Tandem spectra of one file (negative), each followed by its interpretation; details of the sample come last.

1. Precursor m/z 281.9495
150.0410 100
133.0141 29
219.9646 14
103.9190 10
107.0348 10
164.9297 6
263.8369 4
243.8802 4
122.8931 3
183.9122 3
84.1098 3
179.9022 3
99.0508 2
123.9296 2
Reads as inorganic or metal-containing ion. A better scan would help confirm this. The spectrum may be mixed. It comes off at 2.5 min. Collision energy 40.

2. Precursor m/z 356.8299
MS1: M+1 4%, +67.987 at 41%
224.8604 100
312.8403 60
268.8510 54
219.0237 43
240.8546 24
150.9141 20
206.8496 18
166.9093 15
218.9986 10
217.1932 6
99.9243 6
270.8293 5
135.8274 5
Reads as inorganic or metal-containing ion. It comes off at 2.5 min. Collision energy 40.

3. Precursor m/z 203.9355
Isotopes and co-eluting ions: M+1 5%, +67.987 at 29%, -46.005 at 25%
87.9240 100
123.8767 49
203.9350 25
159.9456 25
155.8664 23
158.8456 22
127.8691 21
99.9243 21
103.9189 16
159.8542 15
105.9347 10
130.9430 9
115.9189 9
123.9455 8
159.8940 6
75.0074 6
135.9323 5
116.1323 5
Reads as inorganic or metal-containing ion. It comes off at 2.5 min. Collision energy 40.

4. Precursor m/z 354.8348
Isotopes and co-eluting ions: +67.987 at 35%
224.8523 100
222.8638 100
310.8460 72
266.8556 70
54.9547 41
Reads as inorganic or metal-containing ion. It comes off at 2.5 min. Collision energy 40.

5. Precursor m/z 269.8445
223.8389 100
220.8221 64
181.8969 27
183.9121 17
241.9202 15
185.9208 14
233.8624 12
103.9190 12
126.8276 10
Reads as inorganic or metal-containing ion. The spectrum may be mixed. It comes off at 2.5 min. Collision energy 40.

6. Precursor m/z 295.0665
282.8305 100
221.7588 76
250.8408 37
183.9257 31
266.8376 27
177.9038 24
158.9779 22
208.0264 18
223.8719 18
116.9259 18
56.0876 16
Reads as inorganic or metal-containing ion. A better scan would help confirm this. The spectrum may be mixed. It comes off at 2.5 min. Collision energy 40.

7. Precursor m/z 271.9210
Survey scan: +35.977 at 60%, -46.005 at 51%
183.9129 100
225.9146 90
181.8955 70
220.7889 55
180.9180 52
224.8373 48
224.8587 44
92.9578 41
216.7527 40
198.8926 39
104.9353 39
Reads as inorganic or metal-containing ion. It comes off at 2.5 min. Collision energy 40.

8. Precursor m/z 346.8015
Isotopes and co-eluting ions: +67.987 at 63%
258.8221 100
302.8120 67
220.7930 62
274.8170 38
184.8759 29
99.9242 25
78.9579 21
Reads as inorganic or metal-containing ion. It comes off at 2.5 min. Collision energy 40.

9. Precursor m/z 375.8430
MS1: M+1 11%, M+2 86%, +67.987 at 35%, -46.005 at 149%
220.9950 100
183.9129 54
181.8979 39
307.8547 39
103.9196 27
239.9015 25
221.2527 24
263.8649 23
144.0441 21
Reads as inorganic or metal-containing ion. It comes off at 2.5 min. Collision energy 40.

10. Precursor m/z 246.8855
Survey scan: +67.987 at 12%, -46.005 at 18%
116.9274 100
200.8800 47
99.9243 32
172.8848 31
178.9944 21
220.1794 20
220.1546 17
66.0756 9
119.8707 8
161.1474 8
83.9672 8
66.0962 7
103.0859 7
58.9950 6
Reads as inorganic or metal-containing ion. It comes off at 2.5 min. Collision energy 40.

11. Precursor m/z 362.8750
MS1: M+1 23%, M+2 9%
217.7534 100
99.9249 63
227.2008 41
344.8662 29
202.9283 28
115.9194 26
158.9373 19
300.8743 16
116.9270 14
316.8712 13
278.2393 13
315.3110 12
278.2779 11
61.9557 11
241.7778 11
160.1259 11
Reads as inorganic or metal-containing ion. It comes off at 2.5 min. Collision energy 40.

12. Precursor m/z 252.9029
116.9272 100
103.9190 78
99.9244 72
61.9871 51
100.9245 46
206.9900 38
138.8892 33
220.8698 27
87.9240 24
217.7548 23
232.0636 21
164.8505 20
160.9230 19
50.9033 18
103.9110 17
Reads as inorganic or metal-containing ion. The spectrum may be mixed. It comes off at 2.5 min. Collision energy 40.

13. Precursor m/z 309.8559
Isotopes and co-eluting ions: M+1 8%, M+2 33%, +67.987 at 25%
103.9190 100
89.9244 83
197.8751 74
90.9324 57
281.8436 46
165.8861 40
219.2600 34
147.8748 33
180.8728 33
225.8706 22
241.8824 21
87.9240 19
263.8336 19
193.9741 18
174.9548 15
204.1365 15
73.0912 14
Reads as inorganic or metal-containing ion. It comes off at 2.5 min. Collision energy 40.

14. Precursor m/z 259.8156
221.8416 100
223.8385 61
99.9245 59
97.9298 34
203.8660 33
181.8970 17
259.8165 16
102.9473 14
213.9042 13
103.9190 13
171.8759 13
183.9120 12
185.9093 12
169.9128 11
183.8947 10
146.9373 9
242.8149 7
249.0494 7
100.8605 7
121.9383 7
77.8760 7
Reads as inorganic or metal-containing ion. The spectrum may be mixed. It comes off at 2.5 min. Collision energy 40.

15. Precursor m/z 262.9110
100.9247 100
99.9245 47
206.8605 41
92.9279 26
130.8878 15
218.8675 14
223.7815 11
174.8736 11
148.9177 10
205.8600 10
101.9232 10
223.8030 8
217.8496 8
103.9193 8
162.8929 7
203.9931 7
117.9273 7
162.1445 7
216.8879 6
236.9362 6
Reads as inorganic or metal-containing ion. The spectrum may be mixed. It comes off at 2.5 min. Collision energy 40.

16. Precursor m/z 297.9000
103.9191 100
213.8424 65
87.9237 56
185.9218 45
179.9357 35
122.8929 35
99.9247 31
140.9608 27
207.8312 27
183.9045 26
Reads as inorganic or metal-containing ion. The spectrum may be mixed. It comes off at 2.5 min. Collision energy 40.

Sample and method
Source: Edwardsiella tarda
Mass spectrometer: Agilent 6470A
Time: 5 h
Strain: ATCC 15947
Medium: M9 minimal medium
Treatment: control (no arginine)
Material: Bacterial cells
This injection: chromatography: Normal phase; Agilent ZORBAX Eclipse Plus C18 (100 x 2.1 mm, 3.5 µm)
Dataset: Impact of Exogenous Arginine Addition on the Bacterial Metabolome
